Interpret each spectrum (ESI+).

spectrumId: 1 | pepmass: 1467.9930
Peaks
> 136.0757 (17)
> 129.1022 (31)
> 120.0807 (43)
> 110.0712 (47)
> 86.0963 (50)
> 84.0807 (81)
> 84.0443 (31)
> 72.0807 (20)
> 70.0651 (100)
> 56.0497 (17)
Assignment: By mass alone: 136.0757 C8H10NO+, 129.1022 C6H13N2O+, 120.0807 C8H10N+, 110.0712 C5H8N3+, 86.0963 C5H12N+, 84.0807 C5H10N+, 84.0443 C4H6NO+, 72.0807 C4H10N+, 70.0651 C4H8N+, 56.0497 C3H6N+. Commonly read as 136.0757 (tyrosine immonium), 120.0807 (phenylalanine immonium), 110.0712 (histidine immonium), though other structures fit. tR 325 s.

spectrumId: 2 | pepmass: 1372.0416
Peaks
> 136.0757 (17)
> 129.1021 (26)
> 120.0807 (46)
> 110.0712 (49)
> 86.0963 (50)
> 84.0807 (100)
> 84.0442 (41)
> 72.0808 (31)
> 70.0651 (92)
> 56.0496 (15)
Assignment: By mass alone: 136.0757 C8H10NO+, 129.1021 C6H13N2O+, 120.0807 C8H10N+, 110.0712 C5H8N3+, 86.0963 C5H12N+, 84.0807 C5H10N+, 84.0442 C4H6NO+, 72.0808 C4H10N+, 70.0651 C4H8N+, 56.0496 C3H6N+. Commonly read as 136.0757 (tyrosine immonium), 120.0807 (phenylalanine immonium), 110.0712 (histidine immonium), though other structures fit. tR 324 s.

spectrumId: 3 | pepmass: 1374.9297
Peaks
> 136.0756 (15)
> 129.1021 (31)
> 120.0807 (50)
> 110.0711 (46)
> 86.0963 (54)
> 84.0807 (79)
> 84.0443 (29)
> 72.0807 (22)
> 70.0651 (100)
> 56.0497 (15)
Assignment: By mass alone: 136.0756 C8H10NO+, 129.1021 C6H13N2O+, 120.0807 C8H10N+, 110.0711 C5H8N3+, 86.0963 C5H12N+, 84.0807 C5H10N+, 84.0443 C4H6NO+, 72.0807 C4H10N+, 70.0651 C4H8N+, 56.0497 C3H6N+. Commonly read as 136.0756 (tyrosine immonium), 120.0807 (phenylalanine immonium), 110.0711 (histidine immonium), though other structures fit. tR 323 s.

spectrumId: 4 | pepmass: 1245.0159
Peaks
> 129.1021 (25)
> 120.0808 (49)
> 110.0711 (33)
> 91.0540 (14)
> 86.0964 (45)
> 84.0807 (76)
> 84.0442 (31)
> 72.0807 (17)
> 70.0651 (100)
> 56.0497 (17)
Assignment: By mass alone: 129.1021 C6H13N2O+, 120.0808 C8H10N+, 110.0711 C5H8N3+, 91.0540 C7H7+, 86.0964 C5H12N+, 84.0807 C5H10N+, 84.0442 C4H6NO+, 72.0807 C4H10N+, 70.0651 C4H8N+, 56.0497 C3H6N+. Commonly read as 120.0808 (phenylalanine immonium), 110.0711 (histidine immonium), 86.0964 (leucine or isoleucine immonium), though other structures fit. tR 334 s.

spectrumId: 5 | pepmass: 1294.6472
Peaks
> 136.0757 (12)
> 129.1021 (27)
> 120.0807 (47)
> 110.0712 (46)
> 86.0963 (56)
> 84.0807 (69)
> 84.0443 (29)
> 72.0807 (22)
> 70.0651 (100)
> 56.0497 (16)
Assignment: By mass alone: 136.0757 C8H10NO+, 129.1021 C6H13N2O+, 120.0807 C8H10N+, 110.0712 C5H8N3+, 86.0963 C5H12N+, 84.0807 C5H10N+, 84.0443 C4H6NO+, 72.0807 C4H10N+, 70.0651 C4H8N+, 56.0497 C3H6N+. Commonly read as 120.0807 (phenylalanine immonium), 110.0712 (histidine immonium), 86.0963 (leucine or isoleucine immonium), though other structures fit. tR 333 s.

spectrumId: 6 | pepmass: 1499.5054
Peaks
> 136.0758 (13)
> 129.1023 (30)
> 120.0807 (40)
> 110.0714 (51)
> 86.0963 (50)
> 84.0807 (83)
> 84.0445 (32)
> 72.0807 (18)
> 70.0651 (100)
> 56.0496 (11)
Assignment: By mass alone: 136.0758 C8H10NO+, 129.1023 C6H13N2O+, 120.0807 C8H10N+, 110.0714 C5H8N3+, 86.0963 C5H12N+, 84.0807 C5H10N+, 84.0445 C4H6NO+, 72.0807 C4H10N+, 70.0651 C4H8N+, 56.0496 C3H6N+. Commonly read as 120.0807 (phenylalanine immonium), 110.0714 (histidine immonium), 86.0963 (leucine or isoleucine immonium), though other structures fit. tR 345 s.

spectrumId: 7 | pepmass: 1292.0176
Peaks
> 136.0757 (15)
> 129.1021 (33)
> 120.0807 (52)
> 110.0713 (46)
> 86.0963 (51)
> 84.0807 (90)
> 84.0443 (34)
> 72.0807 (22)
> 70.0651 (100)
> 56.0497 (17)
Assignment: By mass alone: 136.0757 C8H10NO+, 129.1021 C6H13N2O+, 120.0807 C8H10N+, 110.0713 C5H8N3+, 86.0963 C5H12N+, 84.0807 C5H10N+, 84.0443 C4H6NO+, 72.0807 C4H10N+, 70.0651 C4H8N+, 56.0497 C3H6N+. Commonly read as 136.0757 (tyrosine immonium), 120.0807 (phenylalanine immonium), 110.0713 (histidine immonium), though other structures fit. tR 339 s.

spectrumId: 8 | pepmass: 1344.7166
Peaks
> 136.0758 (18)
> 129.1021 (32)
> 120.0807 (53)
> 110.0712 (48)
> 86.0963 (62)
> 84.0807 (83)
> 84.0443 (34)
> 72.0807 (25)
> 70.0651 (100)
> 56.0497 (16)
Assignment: By mass alone: 136.0758 C8H10NO+, 129.1021 C6H13N2O+, 120.0807 C8H10N+, 110.0712 C5H8N3+, 86.0963 C5H12N+, 84.0807 C5H10N+, 84.0443 C4H6NO+, 72.0807 C4H10N+, 70.0651 C4H8N+, 56.0497 C3H6N+. Commonly read as 136.0758 (tyrosine immonium), 120.0807 (phenylalanine immonium), 110.0712 (histidine immonium), though other structures fit. tR 327 s.

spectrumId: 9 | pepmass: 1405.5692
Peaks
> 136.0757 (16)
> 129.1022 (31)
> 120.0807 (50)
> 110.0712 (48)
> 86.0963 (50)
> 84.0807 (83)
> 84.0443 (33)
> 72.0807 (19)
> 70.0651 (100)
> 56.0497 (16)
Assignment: By mass alone: 136.0757 C8H10NO+, 129.1022 C6H13N2O+, 120.0807 C8H10N+, 110.0712 C5H8N3+, 86.0963 C5H12N+, 84.0807 C5H10N+, 84.0443 C4H6NO+, 72.0807 C4H10N+, 70.0651 C4H8N+, 56.0497 C3H6N+. Commonly read as 136.0757 (tyrosine immonium), 120.0807 (phenylalanine immonium), 110.0712 (histidine immonium), though other structures fit. tR 341 s.

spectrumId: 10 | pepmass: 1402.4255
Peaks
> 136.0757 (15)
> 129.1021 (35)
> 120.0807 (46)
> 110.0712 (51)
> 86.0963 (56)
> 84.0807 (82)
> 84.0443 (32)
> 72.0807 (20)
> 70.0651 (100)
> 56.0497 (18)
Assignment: By mass alone: 136.0757 C8H10NO+, 129.1021 C6H13N2O+, 120.0807 C8H10N+, 110.0712 C5H8N3+, 86.0963 C5H12N+, 84.0807 C5H10N+, 84.0443 C4H6NO+, 72.0807 C4H10N+, 70.0651 C4H8N+, 56.0497 C3H6N+. Commonly read as 136.0757 (tyrosine immonium), 120.0807 (phenylalanine immonium), 110.0712 (histidine immonium), though other structures fit. tR 327 s.

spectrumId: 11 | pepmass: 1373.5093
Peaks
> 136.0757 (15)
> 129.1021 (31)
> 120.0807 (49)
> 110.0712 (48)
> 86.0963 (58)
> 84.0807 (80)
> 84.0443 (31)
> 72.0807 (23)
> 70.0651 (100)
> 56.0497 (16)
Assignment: By mass alone: 136.0757 C8H10NO+, 129.1021 C6H13N2O+, 120.0807 C8H10N+, 110.0712 C5H8N3+, 86.0963 C5H12N+, 84.0807 C5H10N+, 84.0443 C4H6NO+, 72.0807 C4H10N+, 70.0651 C4H8N+, 56.0497 C3H6N+. Commonly read as 136.0757 (tyrosine immonium), 120.0807 (phenylalanine immonium), 110.0712 (histidine immonium), though other structures fit. tR 328 s.

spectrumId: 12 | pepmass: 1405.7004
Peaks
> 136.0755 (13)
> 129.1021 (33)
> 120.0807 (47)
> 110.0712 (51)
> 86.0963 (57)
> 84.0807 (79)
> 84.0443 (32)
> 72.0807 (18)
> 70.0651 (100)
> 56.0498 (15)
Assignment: By mass alone: 136.0755 C8H10NO+, 129.1021 C6H13N2O+, 120.0807 C8H10N+, 110.0712 C5H8N3+, 86.0963 C5H12N+, 84.0807 C5H10N+, 84.0443 C4H6NO+, 72.0807 C4H10N+, 70.0651 C4H8N+, 56.0498 C3H6N+. Commonly read as 120.0807 (phenylalanine immonium), 110.0712 (histidine immonium), 86.0963 (leucine or isoleucine immonium), though other structures fit. tR 348 s.

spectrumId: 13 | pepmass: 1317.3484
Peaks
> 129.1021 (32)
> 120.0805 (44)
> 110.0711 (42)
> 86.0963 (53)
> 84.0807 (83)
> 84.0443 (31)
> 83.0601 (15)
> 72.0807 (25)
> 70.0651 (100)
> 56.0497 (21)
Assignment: By mass alone: 129.1021 C6H13N2O+, 120.0805 C8H10N+, 110.0711 C5H8N3+, 86.0963 C5H12N+, 84.0807 C5H10N+, 84.0443 C4H6NO+, 83.0601 C4H7N2+, 72.0807 C4H10N+, 70.0651 C4H8N+, 56.0497 C3H6N+. Commonly read as 120.0805 (phenylalanine immonium), 110.0711 (histidine immonium), 86.0963 (leucine or isoleucine immonium), though other structures fit. tR 324 s.

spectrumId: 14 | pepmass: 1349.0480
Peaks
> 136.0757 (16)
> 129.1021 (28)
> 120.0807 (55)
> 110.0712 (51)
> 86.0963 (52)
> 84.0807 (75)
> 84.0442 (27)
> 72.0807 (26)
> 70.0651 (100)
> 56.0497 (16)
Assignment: By mass alone: 136.0757 C8H10NO+, 129.1021 C6H13N2O+, 120.0807 C8H10N+, 110.0712 C5H8N3+, 86.0963 C5H12N+, 84.0807 C5H10N+, 84.0442 C4H6NO+, 72.0807 C4H10N+, 70.0651 C4H8N+, 56.0497 C3H6N+. Commonly read as 136.0757 (tyrosine immonium), 120.0807 (phenylalanine immonium), 110.0712 (histidine immonium), though other structures fit. tR 331 s.

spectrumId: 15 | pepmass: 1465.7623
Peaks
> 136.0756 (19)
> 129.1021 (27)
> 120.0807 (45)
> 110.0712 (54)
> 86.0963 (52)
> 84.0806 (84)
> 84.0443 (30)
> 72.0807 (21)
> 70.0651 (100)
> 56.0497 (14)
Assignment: By mass alone: 136.0756 C8H10NO+, 129.1021 C6H13N2O+, 120.0807 C8H10N+, 110.0712 C5H8N3+, 86.0963 C5H12N+, 84.0806 C5H10N+, 84.0443 C4H6NO+, 72.0807 C4H10N+, 70.0651 C4H8N+, 56.0497 C3H6N+. Commonly read as 136.0756 (tyrosine immonium), 120.0807 (phenylalanine immonium), 110.0712 (histidine immonium), though other structures fit. tR 325 s.

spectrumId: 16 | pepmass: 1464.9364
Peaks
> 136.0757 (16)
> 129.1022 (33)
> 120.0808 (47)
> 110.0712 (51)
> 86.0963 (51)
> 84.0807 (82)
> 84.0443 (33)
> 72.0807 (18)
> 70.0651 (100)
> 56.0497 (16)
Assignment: By mass alone: 136.0757 C8H10NO+, 129.1022 C6H13N2O+, 120.0808 C8H10N+, 110.0712 C5H8N3+, 86.0963 C5H12N+, 84.0807 C5H10N+, 84.0443 C4H6NO+, 72.0807 C4H10N+, 70.0651 C4H8N+, 56.0497 C3H6N+. Commonly read as 136.0757 (tyrosine immonium), 120.0808 (phenylalanine immonium), 110.0712 (histidine immonium), though other structures fit. tR 329 s.

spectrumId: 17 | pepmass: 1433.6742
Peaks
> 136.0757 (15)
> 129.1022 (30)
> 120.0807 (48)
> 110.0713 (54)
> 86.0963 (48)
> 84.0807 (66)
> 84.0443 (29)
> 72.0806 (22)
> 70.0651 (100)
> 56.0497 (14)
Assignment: By mass alone: 136.0757 C8H10NO+, 129.1022 C6H13N2O+, 120.0807 C8H10N+, 110.0713 C5H8N3+, 86.0963 C5H12N+, 84.0807 C5H10N+, 84.0443 C4H6NO+, 72.0806 C4H10N+, 70.0651 C4H8N+, 56.0497 C3H6N+. Commonly read as 136.0757 (tyrosine immonium), 120.0807 (phenylalanine immonium), 110.0713 (histidine immonium), though other structures fit. tR 350 s.

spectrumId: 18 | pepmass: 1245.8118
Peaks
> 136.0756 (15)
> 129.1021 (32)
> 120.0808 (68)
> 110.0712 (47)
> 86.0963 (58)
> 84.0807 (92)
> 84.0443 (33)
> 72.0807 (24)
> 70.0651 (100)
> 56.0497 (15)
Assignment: By mass alone: 136.0756 C8H10NO+, 129.1021 C6H13N2O+, 120.0808 C8H10N+, 110.0712 C5H8N3+, 86.0963 C5H12N+, 84.0807 C5H10N+, 84.0443 C4H6NO+, 72.0807 C4H10N+, 70.0651 C4H8N+, 56.0497 C3H6N+. Commonly read as 120.0808 (phenylalanine immonium), 110.0712 (histidine immonium), 86.0963 (leucine or isoleucine immonium), though other structures fit. tR 339 s.

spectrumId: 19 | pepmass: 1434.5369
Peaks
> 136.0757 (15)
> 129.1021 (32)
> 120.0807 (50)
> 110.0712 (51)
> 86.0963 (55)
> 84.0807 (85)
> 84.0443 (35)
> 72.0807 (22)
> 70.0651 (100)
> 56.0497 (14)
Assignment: By mass alone: 136.0757 C8H10NO+, 129.1021 C6H13N2O+, 120.0807 C8H10N+, 110.0712 C5H8N3+, 86.0963 C5H12N+, 84.0807 C5H10N+, 84.0443 C4H6NO+, 72.0807 C4H10N+, 70.0651 C4H8N+, 56.0497 C3H6N+. Commonly read as 136.0757 (tyrosine immonium), 120.0807 (phenylalanine immonium), 110.0712 (histidine immonium), though other structures fit. tR 329 s.

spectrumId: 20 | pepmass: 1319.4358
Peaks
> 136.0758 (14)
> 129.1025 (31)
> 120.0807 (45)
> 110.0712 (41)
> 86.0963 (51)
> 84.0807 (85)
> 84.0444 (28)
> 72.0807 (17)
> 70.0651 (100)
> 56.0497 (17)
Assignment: By mass alone: 136.0758 C8H10NO+, 129.1025 C6H13N2O+, 120.0807 C8H10N+, 110.0712 C5H8N3+, 86.0963 C5H12N+, 84.0807 C5H10N+, 84.0444 C4H6NO+, 72.0807 C4H10N+, 70.0651 C4H8N+, 56.0497 C3H6N+. Commonly read as 120.0807 (phenylalanine immonium), 110.0712 (histidine immonium), 86.0963 (leucine or isoleucine immonium), though other structures fit. tR 348 s.

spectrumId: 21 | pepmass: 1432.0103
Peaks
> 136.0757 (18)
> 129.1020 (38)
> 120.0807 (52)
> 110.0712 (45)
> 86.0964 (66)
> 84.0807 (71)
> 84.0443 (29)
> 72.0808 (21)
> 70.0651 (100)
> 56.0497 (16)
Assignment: By mass alone: 136.0757 C8H10NO+, 129.1020 C6H13N2O+, 120.0807 C8H10N+, 110.0712 C5H8N3+, 86.0964 C5H12N+, 84.0807 C5H10N+, 84.0443 C4H6NO+, 72.0808 C4H10N+, 70.0651 C4H8N+, 56.0497 C3H6N+. Commonly read as 136.0757 (tyrosine immonium), 120.0807 (phenylalanine immonium), 110.0712 (histidine immonium), though other structures fit. tR 356 s.

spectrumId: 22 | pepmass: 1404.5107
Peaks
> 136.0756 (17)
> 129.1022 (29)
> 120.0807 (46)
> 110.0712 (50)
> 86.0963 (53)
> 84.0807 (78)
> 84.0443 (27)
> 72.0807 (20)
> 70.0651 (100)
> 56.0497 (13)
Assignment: By mass alone: 136.0756 C8H10NO+, 129.1022 C6H13N2O+, 120.0807 C8H10N+, 110.0712 C5H8N3+, 86.0963 C5H12N+, 84.0807 C5H10N+, 84.0443 C4H6NO+, 72.0807 C4H10N+, 70.0651 C4H8N+, 56.0497 C3H6N+. Commonly read as 136.0756 (tyrosine immonium), 120.0807 (phenylalanine immonium), 110.0712 (histidine immonium), though other structures fit. tR 347 s.

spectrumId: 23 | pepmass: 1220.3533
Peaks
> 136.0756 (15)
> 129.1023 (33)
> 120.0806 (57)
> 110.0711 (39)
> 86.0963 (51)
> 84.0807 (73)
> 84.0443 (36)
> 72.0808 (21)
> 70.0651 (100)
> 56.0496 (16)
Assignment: By mass alone: 136.0756 C8H10NO+, 129.1023 C6H13N2O+, 120.0806 C8H10N+, 110.0711 C5H8N3+, 86.0963 C5H12N+, 84.0807 C5H10N+, 84.0443 C4H6NO+, 72.0808 C4H10N+, 70.0651 C4H8N+, 56.0496 C3H6N+. Commonly read as 136.0756 (tyrosine immonium), 120.0806 (phenylalanine immonium), 110.0711 (histidine immonium), though other structures fit. tR 324 s.

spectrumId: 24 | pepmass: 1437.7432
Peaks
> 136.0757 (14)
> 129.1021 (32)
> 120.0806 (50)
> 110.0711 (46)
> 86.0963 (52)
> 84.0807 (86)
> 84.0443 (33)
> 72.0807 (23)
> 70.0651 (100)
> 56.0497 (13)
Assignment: By mass alone: 136.0757 C8H10NO+, 129.1021 C6H13N2O+, 120.0806 C8H10N+, 110.0711 C5H8N3+, 86.0963 C5H12N+, 84.0807 C5H10N+, 84.0443 C4H6NO+, 72.0807 C4H10N+, 70.0651 C4H8N+, 56.0497 C3H6N+. Commonly read as 120.0806 (phenylalanine immonium), 110.0711 (histidine immonium), 86.0963 (leucine or isoleucine immonium), though other structures fit. tR 324 s.

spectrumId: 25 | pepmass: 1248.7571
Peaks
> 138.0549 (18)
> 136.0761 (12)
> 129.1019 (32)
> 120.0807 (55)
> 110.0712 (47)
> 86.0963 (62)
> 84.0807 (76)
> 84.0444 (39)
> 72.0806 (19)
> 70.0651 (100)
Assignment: By mass alone: 138.0549 C7H8NO2+, 129.1019 C6H13N2O+, 120.0807 C8H10N+, 110.0712 C5H8N3+, 86.0963 C5H12N+, 84.0807 C5H10N+, 84.0444 C4H6NO+, 72.0806 C4H10N+, 70.0651 C4H8N+. Commonly read as 120.0807 (phenylalanine immonium), 110.0712 (histidine immonium), 86.0963 (leucine or isoleucine immonium), though other structures fit. tR 325 s.

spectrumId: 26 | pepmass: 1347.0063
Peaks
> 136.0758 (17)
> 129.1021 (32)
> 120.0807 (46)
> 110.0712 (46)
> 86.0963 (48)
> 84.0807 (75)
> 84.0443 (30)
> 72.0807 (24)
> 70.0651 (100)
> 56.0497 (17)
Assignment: By mass alone: 136.0758 C8H10NO+, 129.1021 C6H13N2O+, 120.0807 C8H10N+, 110.0712 C5H8N3+, 86.0963 C5H12N+, 84.0807 C5H10N+, 84.0443 C4H6NO+, 72.0807 C4H10N+, 70.0651 C4H8N+, 56.0497 C3H6N+. Commonly read as 136.0758 (tyrosine immonium), 120.0807 (phenylalanine immonium), 110.0712 (histidine immonium), though other structures fit. tR 339 s.

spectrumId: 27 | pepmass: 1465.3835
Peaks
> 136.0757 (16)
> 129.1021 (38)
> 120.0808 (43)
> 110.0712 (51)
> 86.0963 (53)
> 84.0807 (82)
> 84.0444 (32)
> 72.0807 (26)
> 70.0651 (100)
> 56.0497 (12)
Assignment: By mass alone: 136.0757 C8H10NO+, 129.1021 C6H13N2O+, 120.0808 C8H10N+, 110.0712 C5H8N3+, 86.0963 C5H12N+, 84.0807 C5H10N+, 84.0444 C4H6NO+, 72.0807 C4H10N+, 70.0651 C4H8N+, 56.0497 C3H6N+. Commonly read as 136.0757 (tyrosine immonium), 120.0808 (phenylalanine immonium), 110.0712 (histidine immonium), though other structures fit. tR 361 s.

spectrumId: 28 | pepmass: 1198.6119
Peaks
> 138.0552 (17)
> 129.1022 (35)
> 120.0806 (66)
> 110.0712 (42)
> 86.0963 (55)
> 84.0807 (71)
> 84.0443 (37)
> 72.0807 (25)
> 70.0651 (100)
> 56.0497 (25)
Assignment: By mass alone: 138.0552 C7H8NO2+, 129.1022 C6H13N2O+, 120.0806 C8H10N+, 110.0712 C5H8N3+, 86.0963 C5H12N+, 84.0807 C5H10N+, 84.0443 C4H6NO+, 72.0807 C4H10N+, 70.0651 C4H8N+, 56.0497 C3H6N+. Commonly read as 120.0806 (phenylalanine immonium), 110.0712 (histidine immonium), 86.0963 (leucine or isoleucine immonium), though other structures fit. tR 325 s.

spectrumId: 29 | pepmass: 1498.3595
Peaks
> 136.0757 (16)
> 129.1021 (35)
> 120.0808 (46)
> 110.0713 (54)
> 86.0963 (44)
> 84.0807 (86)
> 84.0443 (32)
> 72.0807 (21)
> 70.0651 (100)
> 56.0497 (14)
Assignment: By mass alone: 136.0757 C8H10NO+, 129.1021 C6H13N2O+, 120.0808 C8H10N+, 110.0713 C5H8N3+, 86.0963 C5H12N+, 84.0807 C5H10N+, 84.0443 C4H6NO+, 72.0807 C4H10N+, 70.0651 C4H8N+, 56.0497 C3H6N+. Commonly read as 136.0757 (tyrosine immonium), 120.0808 (phenylalanine immonium), 110.0713 (histidine immonium), though other structures fit. tR 339 s.

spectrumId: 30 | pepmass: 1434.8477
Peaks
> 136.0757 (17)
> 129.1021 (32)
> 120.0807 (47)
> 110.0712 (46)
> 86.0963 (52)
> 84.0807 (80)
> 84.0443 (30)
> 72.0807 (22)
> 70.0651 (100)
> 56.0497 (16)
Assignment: By mass alone: 136.0757 C8H10NO+, 129.1021 C6H13N2O+, 120.0807 C8H10N+, 110.0712 C5H8N3+, 86.0963 C5H12N+, 84.0807 C5H10N+, 84.0443 C4H6NO+, 72.0807 C4H10N+, 70.0651 C4H8N+, 56.0497 C3H6N+. Commonly read as 136.0757 (tyrosine immonium), 120.0807 (phenylalanine immonium), 110.0712 (histidine immonium), though other structures fit. tR 326 s.

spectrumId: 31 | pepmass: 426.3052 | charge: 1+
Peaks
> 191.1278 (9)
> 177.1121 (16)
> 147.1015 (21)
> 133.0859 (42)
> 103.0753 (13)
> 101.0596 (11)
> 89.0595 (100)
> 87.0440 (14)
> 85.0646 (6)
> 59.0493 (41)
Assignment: Ion C20H44NO8+, likely [M+NH4]+ of C20H40O8; structure open. Estimated probability 0.75. tR 360 s.
Peak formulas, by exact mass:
  m/z 59.0493 C3H7O+
  m/z 85.0646 C5H9O+
  m/z 87.0440 C4H7O2+
  m/z 89.0595 C4H9O2+
  m/z 101.0596 C5H9O2+
  m/z 103.0753 C5H11O2+
  m/z 133.0859 C6H13O3+
  m/z 147.1015 C7H15O3+
  m/z 177.1121 C8H17O4+
  m/z 191.1278 C9H19O4+

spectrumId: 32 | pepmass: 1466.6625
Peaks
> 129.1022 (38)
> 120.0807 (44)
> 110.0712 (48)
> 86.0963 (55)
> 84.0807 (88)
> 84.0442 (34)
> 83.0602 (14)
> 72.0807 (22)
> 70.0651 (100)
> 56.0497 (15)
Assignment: By mass alone: 129.1022 C6H13N2O+, 120.0807 C8H10N+, 110.0712 C5H8N3+, 86.0963 C5H12N+, 84.0807 C5H10N+, 84.0442 C4H6NO+, 83.0602 C4H7N2+, 72.0807 C4H10N+, 70.0651 C4H8N+, 56.0497 C3H6N+. Commonly read as 120.0807 (phenylalanine immonium), 110.0712 (histidine immonium), 86.0963 (leucine or isoleucine immonium), though other structures fit. tR 355 s.

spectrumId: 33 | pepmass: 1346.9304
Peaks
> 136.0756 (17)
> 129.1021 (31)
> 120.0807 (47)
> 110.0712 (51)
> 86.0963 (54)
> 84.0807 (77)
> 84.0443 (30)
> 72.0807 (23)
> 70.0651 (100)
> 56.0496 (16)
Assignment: By mass alone: 136.0756 C8H10NO+, 129.1021 C6H13N2O+, 120.0807 C8H10N+, 110.0712 C5H8N3+, 86.0963 C5H12N+, 84.0807 C5H10N+, 84.0443 C4H6NO+, 72.0807 C4H10N+, 70.0651 C4H8N+, 56.0496 C3H6N+. Commonly read as 136.0756 (tyrosine immonium), 120.0807 (phenylalanine immonium), 110.0712 (histidine immonium), though other structures fit. tR 333 s.

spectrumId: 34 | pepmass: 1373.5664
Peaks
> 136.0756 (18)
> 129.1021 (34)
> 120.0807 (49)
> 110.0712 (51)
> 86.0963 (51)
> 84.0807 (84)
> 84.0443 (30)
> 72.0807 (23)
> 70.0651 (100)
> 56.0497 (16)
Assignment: By mass alone: 136.0756 C8H10NO+, 129.1021 C6H13N2O+, 120.0807 C8H10N+, 110.0712 C5H8N3+, 86.0963 C5H12N+, 84.0807 C5H10N+, 84.0443 C4H6NO+, 72.0807 C4H10N+, 70.0651 C4H8N+, 56.0497 C3H6N+. Commonly read as 136.0756 (tyrosine immonium), 120.0807 (phenylalanine immonium), 110.0712 (histidine immonium), though other structures fit. tR 323 s.

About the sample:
Source: Mus musculus
Acquired on: Q Exactive
Material: blood serum
Genotype: Baat knockout
Extract: 70% methanol
Study: BAAT knockout mouse metabolome
